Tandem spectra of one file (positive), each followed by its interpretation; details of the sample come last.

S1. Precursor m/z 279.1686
55.0541 10 C4H7+
56.0498 13 C3H6N+
59.0496 13 C3H7O+
69.0696 9 C5H9+
72.0809 9 C4H10N+
83.0488 13 C5H7O+
84.9599 8
120.0809 62 C8H10N+
121.0883 100 C8H11N+•
122.0920 8
134.0965 62 C9H12N+
135.1021 13
137.0459 29
149.0238 12 C8H5O3+
162.0915 71 C10H12NO+
173.0523 20
201.0454 29
202.0487 10
203.9398 8
219.0565 41
261.1579 9
279.1687 36 precursor
Ion C15H23N2O3+, likely [M+H]+ of C15H22N2O3; structure open. Retention time: 2.4 min.

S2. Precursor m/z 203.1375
45.0344 6 C2H5O+
45.0532 7
55.9352 28
56.9349 7
58.0660 9 C3H8N+
65.0385 5 C5H5+
70.0650 7 C4H8N+
71.9297 7
72.9373 6
83.0594 7
86.0963 100 C5H12N+
87.1000 7
96.9397 6
97.9378 9
108.9579 13
125.9614 7
126.9691 16
131.9760 6
147.9672 7
154.9639 6
164.9505 7
174.9862 5
Ion C9H19N2O3+, likely [M+H]+ of C9H18N2O3; structure open. Likely class: Carboxylic acids and derivatives. Retention time: 2.6 min.

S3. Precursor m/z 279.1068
55.0545 30 C4H7+
55.9345 15
59.0487 16 C3H7O+
68.0485 7
70.0648 8 C4H8N+
79.0542 25 C6H7+
81.0696 17 C6H9+
83.0489 74 C5H7O+
97.0652 30 C6H9O+
119.0344 7 C4H7O4+
129.0712 7
137.0459 100 C5H5N4O+
143.0700 8 C7H11O3+
149.0224 13
154.0781 17
167.9185 8
173.0499 23
201.0469 38
203.9372 21
219.0563 69
220.0616 8
263.9070 8
Tentative composition C12H15N4O4+. Retention time: 2.7 min.
Ranked candidates for C12H14N4O4 [M+H]+: [(2S,5R)-5-(6-oxo-1H-purin-9-yl)oxolan-2-yl]methyl acetate, CC(=O)OCC1CCC(n2cnc3c(=O)[nH]cnc32)O1, p=0.31 | CC(=O)C1CC(n2cnc3c(=O)[nH]cnc32)OC1CO, p=0.06 | CC(=O)C(O)C1CCC(n2cnc3c(=O)[nH]cnc32)O1, p=0.05 | none of these, p=0.58

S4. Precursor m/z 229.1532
55.0543 12 C4H7+
55.9345 30
56.9429 9
57.0704 7 C4H9+
70.0650 100 C4H8N+
72.9375 10
85.0285 6 C4H5O2+
86.0964 5 C5H12N+
90.9478 9
91.0547 5 C7H7+
93.0702 5 C7H9+
97.9688 10
100.9327 5
108.9589 18
118.9425 7
125.9619 9
126.9688 13
128.9503 5
131.9743 8
149.9851 5
150.9548 5
154.9630 10
Ion C11H21N2O3+, likely [M+H]+ of C11H20N2O3; structure open. Likely class: Carboxylic acids and derivatives. Retention time: 2.7 min.

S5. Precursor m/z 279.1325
55.0549 8 C4H7+
55.9339 12
56.0494 7 C3H6N+
57.0700 6 C4H9+
70.0649 61 C4H8N+
71.0678 10
80.0499 7 C5H6N+
84.9597 6
91.0542 100 C7H7+
92.0571 15
116.0703 23 C5H10NO2+
118.0648 11 C8H8N+
119.0491 40 C8H7O+
136.0754 78 C8H10NO+
171.0359 6
173.0506 11
201.0467 31
201.0764 6
203.9389 9
219.0561 44
220.0617 9
263.9051 6
Ion C14H19N2O4+, likely [M+H]+ of C14H18N2O4; structure open. Likely class: Carboxylic acids and derivatives. Retention time: 2.8 min.

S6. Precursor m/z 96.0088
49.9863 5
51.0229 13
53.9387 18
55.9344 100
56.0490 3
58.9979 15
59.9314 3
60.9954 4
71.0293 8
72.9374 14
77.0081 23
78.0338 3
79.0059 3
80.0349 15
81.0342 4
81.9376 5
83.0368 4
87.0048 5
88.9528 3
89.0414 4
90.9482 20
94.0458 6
Reads as inorganic or metal-containing ion. Retention time: 3.6 min.

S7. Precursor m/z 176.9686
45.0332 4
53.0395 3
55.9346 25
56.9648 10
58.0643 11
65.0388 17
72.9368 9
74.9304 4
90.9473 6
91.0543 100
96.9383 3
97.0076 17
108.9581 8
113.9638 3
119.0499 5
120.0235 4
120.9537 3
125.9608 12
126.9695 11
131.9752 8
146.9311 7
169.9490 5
Not annotated. Retention time: 3.7 min.

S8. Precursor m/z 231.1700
55.0543 73 C4H7+
56.0577 7
56.9424 3
57.0576 3
67.0545 3
69.0694 2
70.0650 7 C4H8N+
72.0808 100 C4H10N+
73.0844 8
86.0965 22 C5H12N+
87.0993 5
91.0542 7 C7H7+
95.0492 3
124.9741 2
131.9741 2
146.9544 2
154.9898 3
166.9471 2
168.9241 3
170.9146 3
202.9685 3
204.9496 3
Tentatively Valylleucine, CC(C)CC(NC(=O)C(N)C(C)C)C(=O)O or a related isomer (C11H22N2O3, [M+H]+). Likely class: Carboxylic acids and derivatives. Retention time: 4.0 min.
Ranked candidates for C11H22N2O3 [M+H]+: Valylleucine, CC(C)CC(NC(=O)C(N)C(C)C)C(=O)O, p=0.57 | ValylIsoleucine, CCC(C)C(NC(=O)C(N)C(C)C)C(=O)O, p=0.04 | none of these, p=0.39

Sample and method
Organism or sample type: Scopalina hapalia
Sample metadata: material: marine sponge; extract: dichloromethane-methanol (1:1) crude extract; method: UHPLC-HRMS/MS positive mode
Data set: Scopalina crude extracts
